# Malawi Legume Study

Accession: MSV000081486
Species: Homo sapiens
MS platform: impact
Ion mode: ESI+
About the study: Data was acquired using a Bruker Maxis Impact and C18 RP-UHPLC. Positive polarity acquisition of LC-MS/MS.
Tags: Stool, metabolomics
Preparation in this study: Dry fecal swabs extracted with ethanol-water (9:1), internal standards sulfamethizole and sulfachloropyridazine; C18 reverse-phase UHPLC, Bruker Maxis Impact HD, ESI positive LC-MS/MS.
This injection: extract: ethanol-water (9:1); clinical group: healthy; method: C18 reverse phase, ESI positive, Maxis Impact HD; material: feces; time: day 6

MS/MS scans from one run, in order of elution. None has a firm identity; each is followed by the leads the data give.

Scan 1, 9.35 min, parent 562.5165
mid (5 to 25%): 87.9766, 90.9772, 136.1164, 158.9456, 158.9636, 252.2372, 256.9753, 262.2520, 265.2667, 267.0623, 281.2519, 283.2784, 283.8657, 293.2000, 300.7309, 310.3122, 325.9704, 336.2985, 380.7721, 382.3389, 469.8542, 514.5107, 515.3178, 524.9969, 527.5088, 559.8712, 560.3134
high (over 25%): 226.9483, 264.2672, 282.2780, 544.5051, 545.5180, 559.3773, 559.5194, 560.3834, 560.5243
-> Ion formula C36H68NO3+; adduct and structure open. This scan alone may not settle the call.

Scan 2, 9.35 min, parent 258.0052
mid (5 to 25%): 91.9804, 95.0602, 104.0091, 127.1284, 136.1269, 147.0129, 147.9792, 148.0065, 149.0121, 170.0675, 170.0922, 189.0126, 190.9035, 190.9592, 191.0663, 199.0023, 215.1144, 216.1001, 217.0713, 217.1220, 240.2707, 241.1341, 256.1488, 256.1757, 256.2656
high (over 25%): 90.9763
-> Likely inorganic or metal-containing ion. This scan alone may not settle the call. (p = 0.57)

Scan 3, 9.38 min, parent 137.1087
mid (5 to 25%): 84.0823, 96.0814 [C6H10N+], 120.0414, 122.0845 [C7H10N2+•]
high (over 25%): 137.1076 [precursor]
-> Ion formula probably C8H13N2+. This scan alone may not settle the call. (p = 0.56)

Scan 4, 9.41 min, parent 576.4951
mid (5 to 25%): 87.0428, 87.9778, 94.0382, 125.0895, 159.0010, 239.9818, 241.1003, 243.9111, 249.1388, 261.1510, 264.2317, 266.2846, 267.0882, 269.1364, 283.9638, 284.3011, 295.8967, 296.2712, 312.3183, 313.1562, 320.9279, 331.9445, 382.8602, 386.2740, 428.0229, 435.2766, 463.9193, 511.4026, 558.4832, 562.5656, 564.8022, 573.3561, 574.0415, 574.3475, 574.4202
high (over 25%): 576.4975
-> Ion formula C34H67NNaO4+; adduct and structure open. This ion alone may not settle the call.

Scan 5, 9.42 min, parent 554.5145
low (up to 5%): 80.9484, 97.1022 [C7H13+], 121.0588, 175.1487 [C13H19+], 222.2226 [C15H28N+], 244.2493, 250.1728, 261.1693, 273.2015, 500.9990, 511.1579, 550.5996, 551.1660
mid (5 to 25%): 87.0437 [C4H7O2+], 117.0921 [C6H13O2+], 201.1701, 206.9894, 235.1573, 252.2702 [C17H34N+], 272.2495, 282.2769, 299.3507, 301.2971, 506.5019, 519.4919, 536.2747, 537.5021, 538.5098, 551.4355, 551.5322, 552.6315
high (over 25%): 264.2704 [C18H34N+], 265.2740, 518.4979, 536.5074 [C34H66NO3+], 551.6293
-> Likely formula C34H67NO4 ([M+H]+, ion C34H68NO4+). This scan alone may not settle the call. (p = 0.80)

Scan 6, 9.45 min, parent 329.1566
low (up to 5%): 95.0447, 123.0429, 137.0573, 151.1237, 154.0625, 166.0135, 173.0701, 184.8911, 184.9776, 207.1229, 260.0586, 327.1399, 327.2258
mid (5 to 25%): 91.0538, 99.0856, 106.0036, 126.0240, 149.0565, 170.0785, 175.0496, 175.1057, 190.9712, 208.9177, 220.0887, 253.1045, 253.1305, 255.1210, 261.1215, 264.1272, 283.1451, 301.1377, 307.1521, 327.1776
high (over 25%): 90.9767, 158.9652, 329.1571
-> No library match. No confident formula. Low-mass fragments fit 91.0538 C7H7+.

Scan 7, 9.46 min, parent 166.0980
low (up to 5%): 81.0419, 83.0619, 123.0886, 125.0846, 149.0845, 151.0096, 164.1250
mid (5 to 25%): 125.0704 [C6H9N2O+], 148.0872 [C8H10N3+]
high (over 25%): 124.0869 [C6H10N3+], 166.0971 [precursor]
-> Likely formula C8H11N3O ([M+H]+, ion C8H12N3O+). This scan alone may not settle the call. (p = 0.92)

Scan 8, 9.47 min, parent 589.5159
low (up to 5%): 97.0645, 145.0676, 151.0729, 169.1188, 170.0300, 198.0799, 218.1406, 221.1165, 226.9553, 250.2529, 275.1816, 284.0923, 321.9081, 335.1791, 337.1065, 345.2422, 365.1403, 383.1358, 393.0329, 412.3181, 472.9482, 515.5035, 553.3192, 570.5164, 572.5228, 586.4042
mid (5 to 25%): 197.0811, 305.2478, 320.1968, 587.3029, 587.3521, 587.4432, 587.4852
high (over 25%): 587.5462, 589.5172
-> Ion formula C36H70NaO4+; adduct and structure open. This ion alone may not settle the call.

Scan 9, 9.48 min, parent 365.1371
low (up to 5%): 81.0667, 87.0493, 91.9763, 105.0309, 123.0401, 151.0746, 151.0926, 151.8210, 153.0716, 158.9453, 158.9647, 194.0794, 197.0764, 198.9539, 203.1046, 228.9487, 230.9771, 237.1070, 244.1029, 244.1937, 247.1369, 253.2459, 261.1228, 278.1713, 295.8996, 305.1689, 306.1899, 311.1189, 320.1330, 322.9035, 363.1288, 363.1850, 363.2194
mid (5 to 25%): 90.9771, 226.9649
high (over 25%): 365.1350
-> Ion formula probably C20H22NaO5+. This scan alone may not settle the call.

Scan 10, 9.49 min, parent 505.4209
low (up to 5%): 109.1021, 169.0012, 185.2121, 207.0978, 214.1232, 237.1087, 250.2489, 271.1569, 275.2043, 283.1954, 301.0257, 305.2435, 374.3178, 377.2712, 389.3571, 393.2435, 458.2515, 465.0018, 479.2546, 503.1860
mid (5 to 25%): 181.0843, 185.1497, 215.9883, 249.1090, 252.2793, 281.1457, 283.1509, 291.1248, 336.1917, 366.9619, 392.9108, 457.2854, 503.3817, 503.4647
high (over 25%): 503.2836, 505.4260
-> Ion formula probably C30H58NaO4+. This ion alone may not settle the call.

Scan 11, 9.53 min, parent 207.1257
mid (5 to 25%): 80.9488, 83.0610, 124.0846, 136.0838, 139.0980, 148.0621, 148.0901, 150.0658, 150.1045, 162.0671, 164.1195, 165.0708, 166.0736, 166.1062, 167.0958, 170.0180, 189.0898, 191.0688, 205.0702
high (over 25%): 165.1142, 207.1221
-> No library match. No confident formula. Precursor loses C2H2O to 165.1142, C2H7N to 162.0671. Low-mass fragments fit 83.0610 C4H7N2+.

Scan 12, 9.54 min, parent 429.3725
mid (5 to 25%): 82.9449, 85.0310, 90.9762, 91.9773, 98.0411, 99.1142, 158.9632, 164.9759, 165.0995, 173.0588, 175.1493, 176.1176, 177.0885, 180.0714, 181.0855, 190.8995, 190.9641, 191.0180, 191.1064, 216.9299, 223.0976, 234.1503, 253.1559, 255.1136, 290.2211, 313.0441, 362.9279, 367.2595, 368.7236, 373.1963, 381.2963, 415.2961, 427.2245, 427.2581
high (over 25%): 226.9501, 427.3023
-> Ion formula C29H49O2+; adduct and structure open. This scan alone may not settle the call. Some main peaks are unassigned, so the spectrum may be mixed.

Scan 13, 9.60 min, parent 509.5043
mid (5 to 25%): 89.0582, 90.9735, 157.1242, 167.1410, 180.9478, 203.0844, 216.9171, 219.1281, 225.2337 [C14H29N2+], 226.9584, 235.7613, 250.1989, 253.2643 [C16H33N2+], 254.2163, 254.2825 [C17H36N+], 255.2551, 262.2492, 271.2712, 272.2664, 283.2856, 296.8911, 308.1532, 351.9128, 405.2581, 425.2259, 439.2027, 448.2276, 449.2980, 465.3696, 468.9917, 472.3012, 492.4965, 507.3608
high (over 25%): 254.2495 [C16H32NO+], 282.2808 [C18H36NO+], 509.5078 [precursor]
-> Tentatively N-[2-(tetradecanoylamino)ethyl]hexadecanamide, CCCCCCCCCCCCCCCC(=O)NCCNC(=O)CCCCCCCCCCCCC or a related isomer (C32H64N2O2, [M+H]+). This scan alone may not settle the call. (p = 0.67).
Chance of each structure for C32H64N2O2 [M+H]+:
- 0.67 N-[2-(tetradecanoylamino)ethyl]hexadecanamide, CCCCCCCCCCCCCCCC(=O)NCCNC(=O)CCCCCCCCCCCCC
- 0.33 something else

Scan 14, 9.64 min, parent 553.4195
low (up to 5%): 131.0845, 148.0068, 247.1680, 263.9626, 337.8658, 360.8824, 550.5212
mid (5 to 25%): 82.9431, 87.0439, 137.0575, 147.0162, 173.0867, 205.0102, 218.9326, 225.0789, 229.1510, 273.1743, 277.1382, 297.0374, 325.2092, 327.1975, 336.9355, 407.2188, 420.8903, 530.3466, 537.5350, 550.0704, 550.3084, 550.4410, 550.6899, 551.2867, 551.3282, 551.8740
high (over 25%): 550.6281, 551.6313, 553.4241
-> Ion formula probably C34H58NaO4+. This scan alone may not settle the call. Some main peaks are unassigned, so the spectrum may be mixed.

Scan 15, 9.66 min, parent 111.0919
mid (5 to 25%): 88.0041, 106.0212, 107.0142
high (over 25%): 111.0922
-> Ion formula probably C6H11N2+.

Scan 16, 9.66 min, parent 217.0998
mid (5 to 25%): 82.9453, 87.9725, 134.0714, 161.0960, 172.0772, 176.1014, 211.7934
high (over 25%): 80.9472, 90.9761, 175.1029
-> Likely inorganic or metal-containing ion. This scan alone may not settle the call. (p = 0.74)
